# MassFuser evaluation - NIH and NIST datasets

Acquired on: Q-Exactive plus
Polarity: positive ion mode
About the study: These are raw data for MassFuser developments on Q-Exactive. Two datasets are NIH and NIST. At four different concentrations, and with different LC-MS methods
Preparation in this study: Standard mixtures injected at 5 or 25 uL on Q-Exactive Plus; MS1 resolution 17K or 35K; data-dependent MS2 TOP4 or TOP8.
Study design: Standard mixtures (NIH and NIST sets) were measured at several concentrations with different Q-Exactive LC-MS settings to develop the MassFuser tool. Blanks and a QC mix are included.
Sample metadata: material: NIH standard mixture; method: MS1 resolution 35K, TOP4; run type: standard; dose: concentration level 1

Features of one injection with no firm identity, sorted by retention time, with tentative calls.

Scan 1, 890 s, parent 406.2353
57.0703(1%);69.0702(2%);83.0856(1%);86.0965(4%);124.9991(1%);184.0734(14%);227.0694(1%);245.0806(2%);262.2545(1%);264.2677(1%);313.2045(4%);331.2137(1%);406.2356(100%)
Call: By mass alone: 86.0965 C5H12N+, 83.0856 C6H11+, 69.0702 C5H9+, 57.0703 C4H9+. Formula: undetermined. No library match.

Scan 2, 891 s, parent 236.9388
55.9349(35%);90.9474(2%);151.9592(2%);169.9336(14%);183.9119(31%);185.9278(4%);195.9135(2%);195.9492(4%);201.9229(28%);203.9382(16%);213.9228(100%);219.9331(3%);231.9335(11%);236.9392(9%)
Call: Likely inorganic or metal-containing ion.

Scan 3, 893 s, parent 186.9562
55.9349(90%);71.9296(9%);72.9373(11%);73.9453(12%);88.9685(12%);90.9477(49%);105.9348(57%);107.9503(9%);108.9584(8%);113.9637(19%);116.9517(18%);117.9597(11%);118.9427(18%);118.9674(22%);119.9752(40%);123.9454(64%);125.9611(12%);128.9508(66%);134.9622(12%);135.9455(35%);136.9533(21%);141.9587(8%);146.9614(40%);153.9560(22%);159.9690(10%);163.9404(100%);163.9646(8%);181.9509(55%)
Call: Likely inorganic or metal-containing ion.

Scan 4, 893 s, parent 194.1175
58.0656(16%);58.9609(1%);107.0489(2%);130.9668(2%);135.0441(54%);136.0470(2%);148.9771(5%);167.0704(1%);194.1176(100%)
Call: [M]+ of C11H16NO2; best candidate, uncertain: (4-carboxyphenyl)methyl-trimethylazanium, C[N+](C)(C)Cc1ccc(C(=O)O)cc1.
Candidates for C11H16NO2 [M]+, with the chance of each: (4-carboxyphenyl)methyl-trimethylazanium, C[N+](C)(C)Cc1ccc(C(=O)O)cc1, p=57%; (3-carboxyphenyl)methyl-trimethylazanium, C[N+](C)(C)Cc1cccc(C(=O)O)c1, p=6%; something else, p=37%
Assigned peaks: m/z 58.0656 C3H8N+; m/z 107.0489 C7H7O+ (C4H9NO lost); m/z 135.0441 C8H7O2+ (C3H9N lost); m/z 194.1176 precursor

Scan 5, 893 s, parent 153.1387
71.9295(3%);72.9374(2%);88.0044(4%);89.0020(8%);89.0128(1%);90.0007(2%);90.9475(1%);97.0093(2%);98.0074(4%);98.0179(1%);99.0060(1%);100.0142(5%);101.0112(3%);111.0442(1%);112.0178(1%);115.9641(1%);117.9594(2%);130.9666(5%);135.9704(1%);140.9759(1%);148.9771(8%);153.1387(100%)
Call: Ion formula probably C9H17N2+. This ion alone may not settle the call.

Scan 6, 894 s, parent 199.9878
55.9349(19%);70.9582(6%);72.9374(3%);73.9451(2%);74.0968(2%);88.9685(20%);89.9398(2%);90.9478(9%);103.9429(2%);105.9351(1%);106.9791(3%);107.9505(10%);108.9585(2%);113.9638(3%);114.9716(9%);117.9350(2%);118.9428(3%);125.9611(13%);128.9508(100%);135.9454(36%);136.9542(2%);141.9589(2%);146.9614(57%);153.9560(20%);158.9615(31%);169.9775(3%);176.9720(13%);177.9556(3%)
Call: Likely inorganic or metal-containing ion.

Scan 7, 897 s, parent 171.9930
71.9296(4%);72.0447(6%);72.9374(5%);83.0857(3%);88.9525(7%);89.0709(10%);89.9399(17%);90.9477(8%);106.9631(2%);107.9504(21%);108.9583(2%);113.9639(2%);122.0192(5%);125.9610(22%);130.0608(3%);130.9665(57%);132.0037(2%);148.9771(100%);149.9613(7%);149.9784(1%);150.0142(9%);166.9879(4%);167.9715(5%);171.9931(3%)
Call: Likely inorganic or metal-containing ion.

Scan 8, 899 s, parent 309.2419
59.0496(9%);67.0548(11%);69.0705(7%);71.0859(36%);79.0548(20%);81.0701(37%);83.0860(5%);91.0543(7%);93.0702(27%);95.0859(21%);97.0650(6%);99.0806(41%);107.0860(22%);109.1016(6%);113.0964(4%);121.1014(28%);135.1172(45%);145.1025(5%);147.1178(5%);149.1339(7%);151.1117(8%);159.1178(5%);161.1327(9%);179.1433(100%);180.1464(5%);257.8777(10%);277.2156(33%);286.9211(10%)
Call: Tentatively the lipid FA 18:3;O methyl ester (C19H32O3, [M+H]+).
Assigned peaks: m/z 59.0496 C3H7O+; m/z 67.0548 C5H7+; m/z 69.0705 C5H9+; m/z 71.0859 C5H11+; m/z 79.0548 C6H7+; m/z 81.0701 C6H9+; m/z 83.0860 C6H11+; m/z 91.0543 C7H7+; m/z 93.0702 C7H9+; m/z 95.0859 C7H11+; m/z 97.0650 C6H9O+; m/z 99.0806 C6H11O+; m/z 107.0860 C8H11+; m/z 109.1016 C8H13+; m/z 121.1014 C9H13+; m/z 135.1172 C10H15+; m/z 147.1178 C11H15+; m/z 151.1117 C10H15O+; m/z 159.1178 C12H15+; m/z 161.1327 C12H17+; m/z 179.1433 C12H19O+; m/z 277.2156 C18H29O2+ (CH4O lost)

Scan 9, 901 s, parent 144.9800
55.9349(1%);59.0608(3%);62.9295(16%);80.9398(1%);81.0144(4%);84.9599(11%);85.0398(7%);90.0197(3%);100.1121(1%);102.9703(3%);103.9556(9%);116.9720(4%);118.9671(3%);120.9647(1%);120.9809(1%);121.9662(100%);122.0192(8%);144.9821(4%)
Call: Likely inorganic or metal-containing ion.

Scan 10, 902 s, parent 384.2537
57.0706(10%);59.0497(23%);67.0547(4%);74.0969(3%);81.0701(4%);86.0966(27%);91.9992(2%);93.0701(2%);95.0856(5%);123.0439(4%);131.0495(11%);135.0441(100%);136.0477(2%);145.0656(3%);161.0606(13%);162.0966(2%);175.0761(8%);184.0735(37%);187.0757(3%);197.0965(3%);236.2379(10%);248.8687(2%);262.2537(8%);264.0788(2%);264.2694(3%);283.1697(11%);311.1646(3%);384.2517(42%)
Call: By mass alone: 86.0966 C5H12N+, 59.0497 C3H7O+, 57.0706 C4H9+. Formula: undetermined. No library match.

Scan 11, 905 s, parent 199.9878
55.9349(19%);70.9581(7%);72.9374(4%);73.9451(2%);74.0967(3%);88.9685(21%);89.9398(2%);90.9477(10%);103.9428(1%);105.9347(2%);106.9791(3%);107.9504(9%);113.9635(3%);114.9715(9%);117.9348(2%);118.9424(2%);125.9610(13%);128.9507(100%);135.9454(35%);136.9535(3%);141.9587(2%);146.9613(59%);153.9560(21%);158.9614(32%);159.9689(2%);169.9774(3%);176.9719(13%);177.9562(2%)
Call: Likely inorganic or metal-containing ion.

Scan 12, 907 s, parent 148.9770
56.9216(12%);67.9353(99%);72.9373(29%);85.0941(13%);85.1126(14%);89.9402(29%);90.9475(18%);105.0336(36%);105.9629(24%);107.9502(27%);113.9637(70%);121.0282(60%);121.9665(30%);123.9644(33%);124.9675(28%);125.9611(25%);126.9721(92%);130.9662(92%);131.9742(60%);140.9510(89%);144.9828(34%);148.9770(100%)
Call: Likely inorganic or metal-containing ion.

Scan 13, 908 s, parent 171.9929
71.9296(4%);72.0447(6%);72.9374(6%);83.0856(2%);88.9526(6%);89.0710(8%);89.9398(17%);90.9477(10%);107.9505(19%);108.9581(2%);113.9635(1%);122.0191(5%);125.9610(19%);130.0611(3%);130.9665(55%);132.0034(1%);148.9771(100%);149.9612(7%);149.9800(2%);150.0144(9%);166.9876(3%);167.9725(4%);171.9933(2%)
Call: Likely inorganic or metal-containing ion.

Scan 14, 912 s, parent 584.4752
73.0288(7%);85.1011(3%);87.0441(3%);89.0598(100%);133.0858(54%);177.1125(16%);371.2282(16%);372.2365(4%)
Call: [M+NH4]+ of C30H62O9; a weak lead is CCCCCCCCCCCCCCOCCOCCOCCOCCOCCOCCOCCOCCO or something close to it. Likely class: Organooxygen compounds.
Candidates for C30H62O9 [M+NH4]+, with the chance of each: CCCCCCCCCCCCCCOCCOCCOCCOCCOCCOCCOCCOCCO, p=63%; something else, p=37%
Assigned peaks: m/z 73.0288 C3H5O2+; m/z 89.0598 C4H9O2+; m/z 133.0858 C6H13O3+; m/z 177.1125 C8H17O4+; m/z 371.2282 C16H35O9+

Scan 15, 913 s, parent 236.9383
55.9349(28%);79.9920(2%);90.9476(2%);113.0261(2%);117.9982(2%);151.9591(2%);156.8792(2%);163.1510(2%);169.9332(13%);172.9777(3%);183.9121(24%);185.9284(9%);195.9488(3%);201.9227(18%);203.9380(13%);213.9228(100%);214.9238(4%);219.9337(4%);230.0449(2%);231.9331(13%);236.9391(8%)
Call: Likely inorganic or metal-containing ion.
